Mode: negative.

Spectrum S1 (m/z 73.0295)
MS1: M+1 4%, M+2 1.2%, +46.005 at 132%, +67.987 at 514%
73.030 999 precursor
44.998 35 CHO2- (loss of C2H4)
59.459 11
44.009 10
-> Composition C3H5O2-; not identified further. This scan alone may not settle the call. Estimated probability 0.98. Retention time: 7.8 min. CE 77.
Structure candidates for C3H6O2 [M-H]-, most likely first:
  propionate, CCC(=O)O 0.09
  Hydroxyacetone, CC(=O)CO 0.04
  none of these 0.87

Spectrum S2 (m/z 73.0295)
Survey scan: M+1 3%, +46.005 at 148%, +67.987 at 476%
73.030 999 precursor
44.998 31 CHO2- (loss of C2H4)
52.312 10
55.915 9
-> Composition C3H5O2-; not identified further. This scan alone may not settle the call. Estimated probability 0.98. Retention time: 7.9 min. CE 77.
Structure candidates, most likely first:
  propionate, CCC(=O)O as [M-H]- 0.26
  Glycerol, OCC(O)CO as [M-H-H2O]- 0.04
  none of these 0.70

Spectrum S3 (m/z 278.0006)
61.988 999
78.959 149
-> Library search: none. Ranked ion formulas (unconfirmed): C7H9N3O5PS- 0.29; C8H9ClN3O4S- 0.21. Retention time: 8.0 min. CE 77.

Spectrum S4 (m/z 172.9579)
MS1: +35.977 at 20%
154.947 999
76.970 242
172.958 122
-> Likely inorganic or metal-containing ion. Estimated probability 0.80. Retention time: 8.0 min. CE 77.

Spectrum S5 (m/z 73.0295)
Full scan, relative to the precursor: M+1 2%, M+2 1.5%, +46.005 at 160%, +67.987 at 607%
73.030 999 precursor
44.998 34 CHO2- (loss of C2H4)
61.438 11
61.735 10
-> Composition C3H5O2-; not identified further. This scan alone may not settle the call. Estimated probability 0.98. Retention time: 8.0 min. CE 77.
Structure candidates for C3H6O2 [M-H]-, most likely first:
  propionate, CCC(=O)O 0.09
  Hydroxyacetone, CC(=O)CO 0.04
  none of these 0.87

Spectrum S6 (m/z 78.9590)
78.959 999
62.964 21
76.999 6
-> Likely inorganic or metal-containing ion. This scan alone may not settle the call. Estimated probability 0.78. Retention time: 8.2 min. CE 77.

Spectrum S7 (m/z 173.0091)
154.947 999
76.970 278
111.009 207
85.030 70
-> Composition C6H5O6-; not identified further. Much of the strong signal is not assigned to this ion. The spectrum may be mixed. Retention time: 8.2 min. CE 77.

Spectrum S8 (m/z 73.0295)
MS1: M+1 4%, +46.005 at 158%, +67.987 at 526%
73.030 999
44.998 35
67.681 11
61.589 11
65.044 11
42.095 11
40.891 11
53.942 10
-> Composition C3H5O2-; not identified further. Possibly formed in the source. Retention time: 8.2 min. CE 77.

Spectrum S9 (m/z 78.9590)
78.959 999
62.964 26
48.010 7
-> Likely inorganic or metal-containing ion. This scan alone may not settle the call. Estimated probability 0.78. Retention time: 8.2 min. CE 77.

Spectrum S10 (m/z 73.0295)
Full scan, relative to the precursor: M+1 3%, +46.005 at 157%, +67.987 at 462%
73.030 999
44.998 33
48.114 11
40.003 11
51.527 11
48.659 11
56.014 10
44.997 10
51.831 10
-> Composition C3H5O2-; not identified further. Retention time: 8.4 min. CE 77.

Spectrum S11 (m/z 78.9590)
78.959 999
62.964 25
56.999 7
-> Likely inorganic or metal-containing ion. This scan alone may not settle the call. Estimated probability 0.78. Retention time: 8.4 min. CE 77.

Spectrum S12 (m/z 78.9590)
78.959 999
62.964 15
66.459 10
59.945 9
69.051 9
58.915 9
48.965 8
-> Tentative composition O3P-. Possibly formed in the source. Retention time: 8.5 min. CE 77.

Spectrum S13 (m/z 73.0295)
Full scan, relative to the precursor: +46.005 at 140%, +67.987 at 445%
73.030 999 precursor
44.998 28 CHO2- (loss of C2H4)
40.177 11
-> Composition C3H5O2-; not identified further. This scan alone may not settle the call. Estimated probability 0.98. Retention time: 8.5 min. CE 77.
Structure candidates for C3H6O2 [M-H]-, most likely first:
  propionate, CCC(=O)O 0.09
  Hydroxyacetone, CC(=O)CO 0.04
  none of these 0.87

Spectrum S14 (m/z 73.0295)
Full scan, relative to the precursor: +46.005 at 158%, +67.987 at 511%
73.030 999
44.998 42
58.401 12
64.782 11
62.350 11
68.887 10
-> Composition C3H5O2-; not identified further. This scan alone may not settle the call. Retention time: 8.6 min. CE 77.

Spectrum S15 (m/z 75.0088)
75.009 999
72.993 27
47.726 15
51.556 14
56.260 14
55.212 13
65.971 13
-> Composition C2H3O3-; not identified further. This scan alone may not settle the call. Retention time: 8.7 min. CE 77.

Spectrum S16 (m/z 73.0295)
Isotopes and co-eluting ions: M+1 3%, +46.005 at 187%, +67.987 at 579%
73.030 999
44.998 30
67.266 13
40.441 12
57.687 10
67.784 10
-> Composition C3H5O2-; not identified further. This scan alone may not settle the call. Retention time: 8.8 min. CE 77.

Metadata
Species: Mus musculus
Mass spectrometer: Thermo orbitrap exploris 240
Preparation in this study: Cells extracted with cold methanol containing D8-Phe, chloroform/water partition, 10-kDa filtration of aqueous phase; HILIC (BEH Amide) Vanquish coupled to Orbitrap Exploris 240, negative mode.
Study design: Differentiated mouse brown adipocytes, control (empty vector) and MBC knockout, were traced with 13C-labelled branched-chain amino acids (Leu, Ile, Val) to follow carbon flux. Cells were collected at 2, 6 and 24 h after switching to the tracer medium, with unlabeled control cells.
Sample metadata: genotype: control (empty vector); time: 2 h; material: differentiated brown adipocytes; treatment: 13C-labelled BCAA (Leu, Ile, Val) tracer
Dataset: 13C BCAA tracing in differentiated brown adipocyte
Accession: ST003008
